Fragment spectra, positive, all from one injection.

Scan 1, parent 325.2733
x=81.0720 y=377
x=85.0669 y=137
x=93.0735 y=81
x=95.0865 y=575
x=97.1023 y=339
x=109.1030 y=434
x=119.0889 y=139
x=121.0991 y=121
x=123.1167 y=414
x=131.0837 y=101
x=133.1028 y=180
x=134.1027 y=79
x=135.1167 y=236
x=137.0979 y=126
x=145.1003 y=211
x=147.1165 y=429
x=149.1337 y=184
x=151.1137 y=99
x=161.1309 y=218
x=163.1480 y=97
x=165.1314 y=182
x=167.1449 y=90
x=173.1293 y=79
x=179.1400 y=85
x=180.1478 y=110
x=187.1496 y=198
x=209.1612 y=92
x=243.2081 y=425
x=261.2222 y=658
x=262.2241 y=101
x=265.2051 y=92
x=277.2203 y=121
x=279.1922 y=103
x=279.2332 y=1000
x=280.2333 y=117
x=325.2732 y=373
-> Ion formula C20H37O3+; adduct and structure open. This scan alone may not settle the call. Observed at 8.0 min.

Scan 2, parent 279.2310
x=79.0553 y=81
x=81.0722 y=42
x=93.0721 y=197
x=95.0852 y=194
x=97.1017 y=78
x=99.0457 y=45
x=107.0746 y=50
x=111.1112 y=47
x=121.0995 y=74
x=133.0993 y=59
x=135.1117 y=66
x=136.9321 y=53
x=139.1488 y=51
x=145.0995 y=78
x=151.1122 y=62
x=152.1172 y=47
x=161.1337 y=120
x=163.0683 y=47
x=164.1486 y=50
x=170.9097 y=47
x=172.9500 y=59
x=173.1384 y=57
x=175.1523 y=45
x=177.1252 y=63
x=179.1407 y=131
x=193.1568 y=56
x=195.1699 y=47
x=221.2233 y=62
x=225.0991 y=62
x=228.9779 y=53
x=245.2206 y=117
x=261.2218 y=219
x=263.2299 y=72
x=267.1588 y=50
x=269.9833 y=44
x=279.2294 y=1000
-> Fragments with one fitting formula: 151.1122 C10H15O+, 97.1017 C7H13+, 95.0852 C7H11+. Formula: undetermined. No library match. Observed at 8.0 min.

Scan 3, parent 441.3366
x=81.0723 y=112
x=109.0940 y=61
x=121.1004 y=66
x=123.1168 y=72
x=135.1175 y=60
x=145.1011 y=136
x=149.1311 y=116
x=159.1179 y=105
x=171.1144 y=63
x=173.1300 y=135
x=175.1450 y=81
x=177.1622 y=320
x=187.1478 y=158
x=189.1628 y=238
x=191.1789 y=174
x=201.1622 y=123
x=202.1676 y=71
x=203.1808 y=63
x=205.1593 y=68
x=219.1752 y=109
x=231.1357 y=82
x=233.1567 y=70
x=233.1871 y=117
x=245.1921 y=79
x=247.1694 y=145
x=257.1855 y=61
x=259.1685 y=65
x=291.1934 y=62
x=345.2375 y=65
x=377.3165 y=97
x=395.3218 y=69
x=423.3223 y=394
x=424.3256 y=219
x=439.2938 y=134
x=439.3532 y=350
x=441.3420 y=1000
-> Fragments with one fitting formula: 145.1011 C11H13+, 123.1168 C9H15+, 121.1004 C9H13+. Formula: undetermined. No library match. Observed at 8.0 min.

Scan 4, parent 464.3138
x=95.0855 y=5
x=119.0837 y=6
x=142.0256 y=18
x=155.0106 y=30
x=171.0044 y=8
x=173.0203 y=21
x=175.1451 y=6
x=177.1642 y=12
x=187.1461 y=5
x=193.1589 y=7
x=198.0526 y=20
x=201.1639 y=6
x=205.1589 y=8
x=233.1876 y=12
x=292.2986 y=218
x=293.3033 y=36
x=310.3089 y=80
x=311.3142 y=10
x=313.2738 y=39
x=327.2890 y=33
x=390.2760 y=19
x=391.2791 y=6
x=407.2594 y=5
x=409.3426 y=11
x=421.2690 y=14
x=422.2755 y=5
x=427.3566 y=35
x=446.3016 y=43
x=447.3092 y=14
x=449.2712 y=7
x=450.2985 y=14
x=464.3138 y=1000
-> Tentatively the lipid LPE O-18:2 (C23H46NO6P, [M+H]+). Observed at 8.0 min.
Fragment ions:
- 464.3138 = precursor
- 450.2985 = C22H45NO6P+ (loss of CH2)
- 446.3016 = C23H45NO5P+ (loss of H2O)
- 421.2690 = C21H42O6P+ (loss of C2H5N)
- 390.2760 = C20H41NO4P+ (loss of C3H6O2)
- 327.2890 = C20H39O3+
- 313.2738 = C19H37O3+
- 310.3089 = C20H40NO+
- 292.2986 = C20H38N+
- 198.0526 = C5H13NO5P+
- 177.1642 = C13H21+
- 173.0203 = C3H10O6P+
- 155.0106 = C3H8O5P+
- 142.0256 = C2H9NO4P+

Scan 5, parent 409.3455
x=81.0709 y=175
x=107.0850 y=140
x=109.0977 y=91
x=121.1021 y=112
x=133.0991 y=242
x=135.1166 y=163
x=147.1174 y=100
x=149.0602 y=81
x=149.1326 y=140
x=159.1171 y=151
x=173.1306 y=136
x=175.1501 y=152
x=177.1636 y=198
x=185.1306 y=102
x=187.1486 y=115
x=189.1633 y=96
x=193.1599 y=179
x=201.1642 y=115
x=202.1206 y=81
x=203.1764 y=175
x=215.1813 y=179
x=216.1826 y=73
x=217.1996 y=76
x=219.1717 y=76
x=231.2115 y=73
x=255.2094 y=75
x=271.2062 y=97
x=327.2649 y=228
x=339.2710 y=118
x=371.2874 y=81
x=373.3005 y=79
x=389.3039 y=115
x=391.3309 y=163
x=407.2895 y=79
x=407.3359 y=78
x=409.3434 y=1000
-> Tentative composition C29H45O+. Another ion of the same compound would help confirm this. Observed at 8.0 min.

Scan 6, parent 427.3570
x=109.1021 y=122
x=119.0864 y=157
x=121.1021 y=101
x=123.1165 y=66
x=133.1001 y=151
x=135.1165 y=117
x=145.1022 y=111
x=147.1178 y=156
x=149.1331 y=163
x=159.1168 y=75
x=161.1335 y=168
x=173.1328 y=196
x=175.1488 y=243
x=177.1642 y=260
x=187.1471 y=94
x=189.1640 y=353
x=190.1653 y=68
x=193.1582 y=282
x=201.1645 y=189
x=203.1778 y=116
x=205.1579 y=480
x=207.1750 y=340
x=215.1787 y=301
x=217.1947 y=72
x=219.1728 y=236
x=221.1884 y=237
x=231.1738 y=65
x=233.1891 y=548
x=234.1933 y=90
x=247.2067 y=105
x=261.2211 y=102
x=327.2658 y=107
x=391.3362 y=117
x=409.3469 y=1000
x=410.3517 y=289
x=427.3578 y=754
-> Ion formula C29H47O2+; adduct and structure open. This scan alone may not settle the call. Observed at 8.0 min.
Fragment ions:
- 427.3578 = precursor
- 409.3469 = C29H45O+ (loss of H2O)
- 391.3362 = C29H43+ (loss of 2 H2O)
- 261.2211 = C18H29O+
- 233.1891 = C16H25O+
- 231.1738 = C16H23O+
- 217.1947 = C16H25+
- 215.1787 = C16H23+
- 205.1579 = C14H21O+
- 193.1582 = C13H21O+
- 189.1640 = C14H21+
- 187.1471 = C14H19+
- 177.1642 = C13H21+
- 173.1328 = C13H17+
- 159.1168 = C12H15+
- 149.1331 = C11H17+
- 135.1165 = C10H15+
- 133.1001 = C10H13+
- 123.1165 = C9H15+

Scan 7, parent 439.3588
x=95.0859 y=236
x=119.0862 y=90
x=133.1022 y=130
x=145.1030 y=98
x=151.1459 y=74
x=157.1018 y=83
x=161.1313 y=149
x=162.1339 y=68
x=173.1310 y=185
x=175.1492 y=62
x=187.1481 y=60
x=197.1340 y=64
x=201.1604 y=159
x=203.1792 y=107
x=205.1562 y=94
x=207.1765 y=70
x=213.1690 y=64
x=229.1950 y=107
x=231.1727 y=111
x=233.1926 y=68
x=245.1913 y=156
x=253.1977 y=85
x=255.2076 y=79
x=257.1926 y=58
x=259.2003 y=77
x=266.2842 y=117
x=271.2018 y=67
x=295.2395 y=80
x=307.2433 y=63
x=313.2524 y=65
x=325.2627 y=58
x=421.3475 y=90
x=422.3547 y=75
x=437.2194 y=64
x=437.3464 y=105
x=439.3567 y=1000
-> Tentative composition C30H47O2+. This scan alone may not settle the call. Observed at 8.0 min.

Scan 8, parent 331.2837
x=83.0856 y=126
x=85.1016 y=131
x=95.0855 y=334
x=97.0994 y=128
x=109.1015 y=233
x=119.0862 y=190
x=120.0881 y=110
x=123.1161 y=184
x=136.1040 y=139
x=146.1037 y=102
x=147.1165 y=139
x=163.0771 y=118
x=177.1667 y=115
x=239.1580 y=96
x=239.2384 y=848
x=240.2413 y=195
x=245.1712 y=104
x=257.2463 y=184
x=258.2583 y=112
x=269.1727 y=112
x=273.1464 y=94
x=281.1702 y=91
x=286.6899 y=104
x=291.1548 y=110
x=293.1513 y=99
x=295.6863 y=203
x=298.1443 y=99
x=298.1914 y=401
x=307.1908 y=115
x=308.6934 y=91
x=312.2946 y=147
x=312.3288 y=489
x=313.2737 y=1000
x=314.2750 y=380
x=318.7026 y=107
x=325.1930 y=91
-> Ion formula C19H39O4+; adduct and structure open. Observed at 8.0 min.

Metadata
Source: Mus musculus
MS platform: maXis
Preparation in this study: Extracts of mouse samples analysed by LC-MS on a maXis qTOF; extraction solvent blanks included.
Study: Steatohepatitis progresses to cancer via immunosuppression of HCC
